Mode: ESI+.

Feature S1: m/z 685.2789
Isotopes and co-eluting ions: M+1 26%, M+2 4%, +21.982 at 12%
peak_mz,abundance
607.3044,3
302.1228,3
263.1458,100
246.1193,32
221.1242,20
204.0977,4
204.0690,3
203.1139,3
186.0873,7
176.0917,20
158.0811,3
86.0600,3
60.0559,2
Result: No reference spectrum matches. Formula: undetermined. It comes off at 26.5 min.

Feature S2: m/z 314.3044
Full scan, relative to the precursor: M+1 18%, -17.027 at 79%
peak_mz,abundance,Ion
247.2418,43,C18H31+
196.0632,10,
163.1480,18,C12H19+
149.1327,48,C11H17+
135.1168,71,C10H15+
125.0960,10,C8H13O+
121.1011,56,C9H13+
111.1168,20,C8H15+
109.1013,41,C8H13+
107.0856,19,C8H11+
105.1193,9,
97.1011,73,C7H13+
97.0646,14,C6H9O+
95.0856,73,C7H11+
93.0699,20,C7H9+
85.1011,26,C6H13+
85.0824,10,
83.0854,76,C6H11+
81.0699,51,C6H9+
76.0362,11,
73.9398,10,
71.0856,21,C5H11+
69.0699,100,C5H9+
67.0543,24,C5H7+
62.0800,9,
57.0701,49,C4H9+
55.0545,17,C4H7+
Result: Likely formula C19H36O2 ([M+NH4]+, ion C19H40NO2+). Likely class: Fatty Acyls. Confidence 0.72. It comes off at 26.5 min.

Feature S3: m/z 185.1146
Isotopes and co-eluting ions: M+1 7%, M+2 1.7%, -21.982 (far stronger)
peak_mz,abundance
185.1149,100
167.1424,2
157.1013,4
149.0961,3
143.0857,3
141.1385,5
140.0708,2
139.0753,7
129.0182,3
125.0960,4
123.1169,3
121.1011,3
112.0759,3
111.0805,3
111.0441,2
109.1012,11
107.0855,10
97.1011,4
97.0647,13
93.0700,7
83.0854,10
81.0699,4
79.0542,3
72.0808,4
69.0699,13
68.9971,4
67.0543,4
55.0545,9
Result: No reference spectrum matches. Formula: undetermined. By mass alone: 140.0708 C7H10NO2+, 112.0759 C6H10NO+, 111.0805 C7H11O+, 111.0441 C6H7O2+. It comes off at 26.5 min.

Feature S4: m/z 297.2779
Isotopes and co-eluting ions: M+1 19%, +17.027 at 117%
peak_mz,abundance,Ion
265.2523,9,C18H33O+
247.2417,21,C18H31+
191.1794,8,
177.1637,9,
163.1480,19,C12H19+
149.1325,34,C11H17+
139.1117,11,C9H15O+
135.1168,56,C10H15+
125.0960,13,C8H13O+
123.1168,13,C9H15+
121.1012,55,C9H13+
111.1168,29,C8H15+
111.0804,21,C7H11O+
109.1012,31,C8H13+
107.0855,37,C8H11+
97.1012,71,C7H13+
97.0648,27,C6H9O+
95.0855,59,C7H11+
93.0699,27,C7H9+
85.1011,22,C6H13+
83.0855,91,C6H11+
81.0699,53,C6H9+
79.0542,14,C6H7+
71.0856,42,C5H11+
69.0699,100,C5H9+
67.0543,23,C5H7+
57.0702,54,C4H9+
55.0545,28,C4H7+
Result: Tentatively the lipid FA 18:1 methyl ester (C19H36O2, [M+H]+). Confidence 0.65. It comes off at 26.4 min.

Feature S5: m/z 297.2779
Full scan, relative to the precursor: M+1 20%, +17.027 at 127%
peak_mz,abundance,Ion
265.2521,11,C18H33O+
247.2416,26,C18H31+
191.1793,9,
177.1638,12,
163.1481,23,C12H19+
149.1325,43,C11H17+
139.1118,12,C9H15O+
135.1168,61,C10H15+
125.0962,14,C8H13O+
123.1168,17,C9H15+
121.1012,65,C9H13+
111.1168,31,C8H15+
111.0804,22,C7H11O+
109.1012,39,C8H13+
107.0855,41,C8H11+
97.1012,75,C7H13+
97.0648,33,C6H9O+
95.0855,64,C7H11+
93.0699,35,C7H9+
85.1012,24,C6H13+
83.0855,92,C6H11+
81.0699,60,C6H9+
79.0542,14,C6H7+
71.0856,46,C5H11+
69.0699,100,C5H9+
67.0543,31,C5H7+
57.0702,67,C4H9+
55.0545,31,C4H7+
Result: Tentatively the lipid FA 18:1 methyl ester (C19H36O2, [M+H]+). Confidence 0.65. It comes off at 26.5 min.

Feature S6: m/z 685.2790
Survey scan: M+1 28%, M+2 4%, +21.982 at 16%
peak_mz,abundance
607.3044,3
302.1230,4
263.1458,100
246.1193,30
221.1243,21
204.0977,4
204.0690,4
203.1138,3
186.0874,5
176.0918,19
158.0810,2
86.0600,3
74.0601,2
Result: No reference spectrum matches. Formula: undetermined. It comes off at 26.6 min.

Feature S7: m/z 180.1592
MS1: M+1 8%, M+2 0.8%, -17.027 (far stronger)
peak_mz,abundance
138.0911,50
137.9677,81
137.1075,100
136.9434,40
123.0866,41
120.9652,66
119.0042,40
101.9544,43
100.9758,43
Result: Likely inorganic or metal-containing ion. A better scan would help confirm this. Confidence 0.78. It comes off at 26.4 min.

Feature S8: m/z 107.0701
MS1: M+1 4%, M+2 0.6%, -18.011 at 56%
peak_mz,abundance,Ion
107.0703,3,C4H11O3+ (precursor)
93.0448,2,
91.0543,6,
90.9764,3,
89.0596,100,C4H9O2+
79.0542,3,
63.0442,5,C2H7O2+
58.9938,2,
56.0511,3,
Result: [M+H]+ of C4H10O3, probably Diethylene glycol, OCCOCCO. Likely class: Organooxygen compounds. Confidence 0.71. It comes off at 26.5 min.
Possible structures for C4H10O3 [M+H]+ (probability): Diethylene glycol, OCCOCCO, p=0.71 | something else, p=0.29

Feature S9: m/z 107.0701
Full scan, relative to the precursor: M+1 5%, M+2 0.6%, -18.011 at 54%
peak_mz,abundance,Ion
107.0703,3,C4H11O3+ (precursor)
91.0543,5,
89.0597,100,C4H9O2+
79.0541,3,
63.0442,4,C2H7O2+
Result: [M+H]+ of C4H10O3, probably Diethylene glycol, OCCOCCO. Likely class: Organooxygen compounds. Confidence 0.71. It comes off at 26.6 min.
Possible structures for C4H10O3 [M+H]+ (probability): Diethylene glycol, OCCOCCO, p=0.71 | something else, p=0.29

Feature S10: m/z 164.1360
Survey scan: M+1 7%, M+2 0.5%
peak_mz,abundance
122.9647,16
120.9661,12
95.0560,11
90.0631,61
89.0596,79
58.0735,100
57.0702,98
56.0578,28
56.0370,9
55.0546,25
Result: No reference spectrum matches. Formula: undetermined. It comes off at 26.5 min.

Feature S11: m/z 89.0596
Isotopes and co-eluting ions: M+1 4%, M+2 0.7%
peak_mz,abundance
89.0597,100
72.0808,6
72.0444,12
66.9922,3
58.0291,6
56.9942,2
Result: Tentative composition C4H9O2+. This ion alone may not settle the call. It comes off at 26.6 min.

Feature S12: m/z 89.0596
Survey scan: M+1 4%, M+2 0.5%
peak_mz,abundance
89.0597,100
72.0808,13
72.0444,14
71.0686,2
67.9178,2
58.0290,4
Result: Tentative composition C4H9O2+. This ion alone may not settle the call. It comes off at 26.5 min.

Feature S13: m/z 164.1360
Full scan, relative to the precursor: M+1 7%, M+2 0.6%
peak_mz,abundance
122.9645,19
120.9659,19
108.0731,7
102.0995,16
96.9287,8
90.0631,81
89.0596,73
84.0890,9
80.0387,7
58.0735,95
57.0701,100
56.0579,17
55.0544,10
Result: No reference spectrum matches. Formula: undetermined. It comes off at 26.6 min.

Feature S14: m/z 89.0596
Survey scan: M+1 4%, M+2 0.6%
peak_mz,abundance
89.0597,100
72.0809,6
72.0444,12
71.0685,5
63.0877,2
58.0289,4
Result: Tentative composition C4H9O2+. This ion alone may not settle the call. It comes off at 26.4 min.

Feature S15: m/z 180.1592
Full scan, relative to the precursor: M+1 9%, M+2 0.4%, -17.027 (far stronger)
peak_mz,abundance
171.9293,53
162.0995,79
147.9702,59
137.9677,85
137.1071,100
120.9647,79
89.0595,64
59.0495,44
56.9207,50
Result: Likely inorganic or metal-containing ion. A better scan would help confirm this. Confidence 0.78. It comes off at 26.6 min.

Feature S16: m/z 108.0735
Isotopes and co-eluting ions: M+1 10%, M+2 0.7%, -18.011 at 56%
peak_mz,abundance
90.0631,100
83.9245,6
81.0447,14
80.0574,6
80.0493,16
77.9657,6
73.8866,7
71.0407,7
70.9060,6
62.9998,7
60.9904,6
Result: Tentative composition C4H11O3+. What was isolated is the M+1 isotope of that ion. It comes off at 26.5 min.

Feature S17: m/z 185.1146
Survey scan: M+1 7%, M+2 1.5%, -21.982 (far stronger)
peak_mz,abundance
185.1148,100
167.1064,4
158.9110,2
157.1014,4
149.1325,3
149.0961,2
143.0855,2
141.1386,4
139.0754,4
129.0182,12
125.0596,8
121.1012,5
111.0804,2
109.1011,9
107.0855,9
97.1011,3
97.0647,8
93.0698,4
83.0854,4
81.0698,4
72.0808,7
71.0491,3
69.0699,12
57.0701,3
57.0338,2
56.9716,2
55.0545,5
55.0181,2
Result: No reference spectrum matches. Formula: undetermined. By mass alone: 125.0596 C7H9O2+, 111.0804 C7H11O+, 57.0701 C4H9+. It comes off at 26.6 min.

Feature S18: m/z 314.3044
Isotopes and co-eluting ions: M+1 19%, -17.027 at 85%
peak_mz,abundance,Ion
281.3293,13,
247.2417,27,C18H31+
208.9177,13,
171.8919,10,
149.1326,27,C11H17+
139.1112,10,C9H15O+
135.1169,82,C10H15+
121.1011,79,C9H13+
111.1170,24,C8H15+
111.0804,17,C7H11O+
109.1011,41,C8H13+
107.0855,18,C8H11+
103.8826,11,
97.1011,85,C7H13+
97.0648,27,C6H9O+
95.0854,65,C7H11+
93.0698,45,C7H9+
85.1011,16,C6H13+
83.0856,75,C6H11+
81.0698,69,C6H9+
76.9077,12,
76.0629,9,
71.0855,23,C5H11+
69.0699,100,C5H9+
67.0543,18,C5H7+
57.0701,72,C4H9+
56.9158,11,
55.0545,21,C4H7+
Result: Likely formula C19H36O2 ([M+NH4]+, ion C19H40NO2+). Likely class: Fatty Acyls. Confidence 0.71. It comes off at 26.4 min.

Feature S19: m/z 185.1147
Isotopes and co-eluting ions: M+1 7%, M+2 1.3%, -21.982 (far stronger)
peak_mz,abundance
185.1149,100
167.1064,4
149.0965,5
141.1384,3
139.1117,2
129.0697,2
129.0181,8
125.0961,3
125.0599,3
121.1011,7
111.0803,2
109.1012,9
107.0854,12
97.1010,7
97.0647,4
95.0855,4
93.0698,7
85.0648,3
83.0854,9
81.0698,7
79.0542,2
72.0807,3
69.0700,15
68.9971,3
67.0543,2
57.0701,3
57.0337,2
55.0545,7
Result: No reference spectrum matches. Formula: undetermined. By mass alone: 125.0599 C7H9O2+, 111.0803 C7H11O+, 57.0701 C4H9+. It comes off at 26.4 min.

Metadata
Source: Mus musculus
Acquired on: Thermo Exactive Plus Orbitrap
Material: bone marrow-derived macrophages
Treatment: cystine starvation
Method: HILIC, positive mode
Time: 9 h
Genotype: wild type
Sample: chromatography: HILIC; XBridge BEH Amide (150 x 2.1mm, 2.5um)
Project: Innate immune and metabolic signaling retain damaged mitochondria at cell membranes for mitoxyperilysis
